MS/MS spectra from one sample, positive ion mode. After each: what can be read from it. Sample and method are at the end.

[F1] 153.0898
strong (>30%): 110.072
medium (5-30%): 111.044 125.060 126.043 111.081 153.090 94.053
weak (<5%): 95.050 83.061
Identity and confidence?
Ion C9H13O2+, likely [M+H]+ of C9H12O2; structure open. tR 0.4 min.

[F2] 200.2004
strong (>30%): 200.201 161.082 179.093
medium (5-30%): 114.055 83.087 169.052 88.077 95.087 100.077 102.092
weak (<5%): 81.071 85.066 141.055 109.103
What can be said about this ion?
Ion formula C12H26NO+; adduct and structure open. A better scan would help confirm this. Much of the strong signal is not assigned to this ion. tR 0.3 min.

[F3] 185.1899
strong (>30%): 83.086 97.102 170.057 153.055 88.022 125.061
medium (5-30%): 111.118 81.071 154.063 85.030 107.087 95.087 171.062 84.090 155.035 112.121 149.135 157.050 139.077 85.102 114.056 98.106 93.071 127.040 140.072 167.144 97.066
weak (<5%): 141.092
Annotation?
Ion C12H25O+, likely [M+H]+ of C12H24O; structure open. Much of the strong signal is not assigned to this ion. tR 0.4 min.

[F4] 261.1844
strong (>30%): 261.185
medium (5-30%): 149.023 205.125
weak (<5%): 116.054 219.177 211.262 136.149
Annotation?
Ion formula probably C17H25O2+. The call may need more than this one scan. tR 0.3 min.

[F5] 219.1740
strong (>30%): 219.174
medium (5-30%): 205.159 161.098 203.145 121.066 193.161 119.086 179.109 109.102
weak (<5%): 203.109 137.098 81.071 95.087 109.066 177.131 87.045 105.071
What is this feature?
Ion formula probably C15H23O+. tR 0.5 min.

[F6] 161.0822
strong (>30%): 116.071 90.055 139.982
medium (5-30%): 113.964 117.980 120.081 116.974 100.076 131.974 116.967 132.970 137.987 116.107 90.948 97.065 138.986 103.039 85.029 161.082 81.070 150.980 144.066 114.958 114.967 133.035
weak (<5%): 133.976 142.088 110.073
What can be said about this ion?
Likely inorganic or metal-containing ion. A better scan would help confirm this. tR 0.5 min.

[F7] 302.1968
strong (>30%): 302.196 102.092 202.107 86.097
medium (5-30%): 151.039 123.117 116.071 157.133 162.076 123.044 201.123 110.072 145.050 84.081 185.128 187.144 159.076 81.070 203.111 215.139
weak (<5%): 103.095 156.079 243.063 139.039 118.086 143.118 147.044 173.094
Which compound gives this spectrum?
Ion formula probably C15H28NO5+. tR 0.6 min.
Peak formulas, by exact mass: 81.070 C6H9+ | 84.081 C5H10N+ | 86.097 C5H12N+ | 102.092 C5H12NO+ | 116.071 C5H10NO2+ (loss of C10H18O3) | 118.086 C5H12NO2+ (loss of C10H16O3) | 123.044 C7H7O2+ (loss of C8H21NO3) | 123.117 C9H15+ (loss of C6H13NO5) | 139.039 C7H7O3+ (loss of C8H21NO2) | 145.050 C6H9O4+ (loss of C9H19NO) | 147.044 C9H7O2+ (loss of C6H21NO3) | 151.039 C8H7O3+ (loss of C7H21NO2) | 162.076 C6H12NO4+ (loss of C9H16O) | 202.107 C9H16NO4+ (loss of C6H12O) | 302.196 precursor
Possible structures for C15H27NO5 [M+H]+ (probability): CC1(C)CC(O)CC(C)(C)N1CCOC(=O)CCC(=O)O (0.41) | CC1(C)CC(OC(=O)CCC(=O)O)CC(C)(C)N1CCO (0.08) | other (0.51)

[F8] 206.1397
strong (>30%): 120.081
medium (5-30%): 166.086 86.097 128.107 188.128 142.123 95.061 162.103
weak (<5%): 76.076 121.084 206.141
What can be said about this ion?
[M+H]+ of C9H19NO4; a weak lead is Dexpanthenol, CC(C)(CO)C(O)C(=O)NCCCO or something close to it. A better scan would help confirm this. tR 0.5 min.
Peak formulas, by exact mass: 76.076 C3H10NO+ (loss of C6H10O3) | 86.097 C5H12N+ (loss of C4H8O4) | 120.081 C8H10N+ (loss of CH10O4) | 128.107 C7H14NO+ (loss of C2H6O3) | 142.123 C8H16NO+ (loss of CH2O2 + H2O) | 188.128 C9H18NO3+ (loss of H2O)
Possible structures for C9H19NO4 [M+H]+ (probability): Dexpanthenol, CC(C)(CO)C(O)C(=O)NCCCO (0.47) | other (0.53)

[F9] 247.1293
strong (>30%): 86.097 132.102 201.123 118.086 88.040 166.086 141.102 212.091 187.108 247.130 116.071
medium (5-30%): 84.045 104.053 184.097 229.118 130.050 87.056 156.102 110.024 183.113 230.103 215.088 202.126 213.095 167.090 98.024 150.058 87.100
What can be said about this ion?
Ion C10H19N2O5+, likely [M+H]+ of C10H18N2O5; structure open. tR 0.6 min.
Peak formulas, by exact mass: 84.045 C4H6NO+ (loss of C6H13NO4) | 86.097 C5H12N+ (loss of C5H7NO5) | 87.056 C3H7N2O+ (loss of C7H12O4) | 88.040 C3H6NO2+ (loss of C7H13NO3) | 98.024 C4H4NO2+ (loss of C6H15NO3) | 110.024 C5H4NO2+ (loss of C5H15NO3) | 116.071 C5H10NO2+ (loss of C5H9NO3) | 118.086 C5H12NO2+ (loss of C5H7NO3) | 130.050 C5H8NO3+ (loss of C5H11NO2) | 132.102 C6H14NO2+ (loss of C4H5NO3) | 141.102 C7H13N2O+ (loss of C3H6O4) | 156.102 C8H14NO2+ (loss of C2H5NO3) | 166.086 C9H12NO2+ (loss of CH7NO3) | 183.113 C9H15N2O2+ (loss of CH2O2 + H2O) | 184.097 C9H14NO3+ (loss of CH5NO2) | 187.108 C8H15N2O3+ (loss of C2H4O2) | 201.123 C9H17N2O3+ (loss of CH2O2) | 212.091 C10H14NO4+ (loss of H2O + NH3) | 229.118 C10H17N2O4+ (loss of H2O) | 230.103 C10H16NO5+ (loss of NH3) | 247.130 precursor
Possible structures for C10H18N2O5 [M+H]+ (probability): aspartylleucine, CC(C)CC(NC(=O)C(N)CC(=O)O)C(=O)O (0.30) | Asp-Ile, CCC(C)C(NC(=O)C(N)CC(=O)O)C(=O)O (0.23) | other (0.47)

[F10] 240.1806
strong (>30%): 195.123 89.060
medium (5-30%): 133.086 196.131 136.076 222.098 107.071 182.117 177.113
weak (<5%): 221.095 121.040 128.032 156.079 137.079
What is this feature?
Ion C10H26NO5+, likely [M+NH4]+ of C10H22O5; structure open. A better scan would help confirm this. tR 0.5 min.
Peak formulas, by exact mass: 89.060 C4H9O2+ (loss of C6H17NO3) | 107.071 C4H11O3+ (loss of C6H15NO2) | 177.113 C8H17O4+ (loss of C2H9NO) | 195.123 C8H19O5+ (loss of C2H7N)
Possible structures for C10H22O5 [M+NH4]+ (probability): 3,6,9,12-Tetraoxatetradecan-1-ol, CCOCCOCCOCCOCCO (0.27) | other (0.73)

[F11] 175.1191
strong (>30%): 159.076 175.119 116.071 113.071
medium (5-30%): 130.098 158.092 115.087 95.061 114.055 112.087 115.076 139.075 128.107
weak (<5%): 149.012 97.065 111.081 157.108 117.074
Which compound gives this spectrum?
Ion formula C6H15N4O2+; adduct and structure open. tR 0.6 min.
Peak formulas, by exact mass: 95.061 C5H7N2+ (loss of CH8N2O2) | 112.087 C5H10N3+ (loss of CH5NO2) | 113.071 C5H9N2O+ (loss of CH6N2O) | 114.055 C5H8NO2+ (loss of CH7N3) | 115.087 C5H11N2O+ (loss of CH4N2O) | 116.071 C5H10NO2+ (loss of CH5N3) | 130.098 C5H12N3O+ (loss of CH3NO) | 157.108 C6H13N4O+ (loss of H2O) | 158.092 C6H12N3O2+ (loss of NH3) | 175.119 precursor

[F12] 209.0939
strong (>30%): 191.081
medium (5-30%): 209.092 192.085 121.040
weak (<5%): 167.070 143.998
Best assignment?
Probably not a sample metabolite as such: calcium adduct ion, CaC7H18N2ONa+. tR 0.5 min.

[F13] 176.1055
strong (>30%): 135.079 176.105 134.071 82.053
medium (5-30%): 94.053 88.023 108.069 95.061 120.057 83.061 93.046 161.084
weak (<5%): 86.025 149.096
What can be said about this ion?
Ion formula probably C9H15NNaO+. Another ion of the same compound would help confirm this. tR 0.3 min.

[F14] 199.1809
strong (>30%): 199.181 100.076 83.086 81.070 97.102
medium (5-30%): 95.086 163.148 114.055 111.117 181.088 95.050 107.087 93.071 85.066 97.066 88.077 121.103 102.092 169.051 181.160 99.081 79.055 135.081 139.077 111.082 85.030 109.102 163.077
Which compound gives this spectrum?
Ion formula probably C11H23N2O+. The call may need more than this one scan. tR 0.4 min.
Peak formulas, by exact mass: 79.055 C6H7+ (loss of C5H16N2O) | 81.070 C6H9+ (loss of C5H14N2O) | 83.086 C6H11+ (loss of C5H12N2O) | 95.086 C7H11+ (loss of C4H12N2O) | 97.102 C7H13+ (loss of C4H10N2O) | 99.081 C6H11O+ (loss of C5H12N2) | 100.076 C5H10NO+ (loss of C6H13N) | 111.117 C8H15+ (loss of C3H8N2O) | 199.181 precursor

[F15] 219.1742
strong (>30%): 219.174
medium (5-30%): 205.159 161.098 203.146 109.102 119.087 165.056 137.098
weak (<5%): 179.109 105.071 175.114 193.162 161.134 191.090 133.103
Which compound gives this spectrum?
Ion formula probably C15H23O+. tR 0.4 min.

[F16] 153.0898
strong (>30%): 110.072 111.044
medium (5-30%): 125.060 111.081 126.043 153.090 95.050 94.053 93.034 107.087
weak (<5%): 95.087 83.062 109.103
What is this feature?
Ion C9H13O2+, likely [M+H]+ of C9H12O2; structure open. tR 0.5 min.

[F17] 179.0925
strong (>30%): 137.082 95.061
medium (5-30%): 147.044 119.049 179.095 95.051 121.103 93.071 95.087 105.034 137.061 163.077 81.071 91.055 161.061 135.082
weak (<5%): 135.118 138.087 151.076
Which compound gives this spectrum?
Ion formula probably C8H11N4O+. A better scan would help confirm this. tR 0.4 min.
Peak formulas, by exact mass: 95.061 C5H7N2+ (loss of C3H4N2O) | 137.082 C6H9N4+ (loss of C2H2O) | 179.095 precursor

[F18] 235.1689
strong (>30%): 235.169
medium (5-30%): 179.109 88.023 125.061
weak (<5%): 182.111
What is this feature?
Ion C15H23O2+, likely [M+H]+ of C15H22O2; structure open. tR 0.3 min.

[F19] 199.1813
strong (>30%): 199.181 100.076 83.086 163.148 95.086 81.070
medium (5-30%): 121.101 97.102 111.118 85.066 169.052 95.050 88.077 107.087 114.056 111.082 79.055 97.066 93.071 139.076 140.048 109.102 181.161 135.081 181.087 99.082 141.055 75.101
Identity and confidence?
Ion formula probably C11H23N2O+. The call may need more than this one scan. tR 0.3 min.

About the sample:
Sample origin: Homo sapiens
Acquired on: Q Exactive
Preparation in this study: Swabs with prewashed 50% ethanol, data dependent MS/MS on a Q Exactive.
Material: skin or object surface swab
Extract: 50% ethanol swab
Title: MS Group 4 Person 4.1 through 4.4
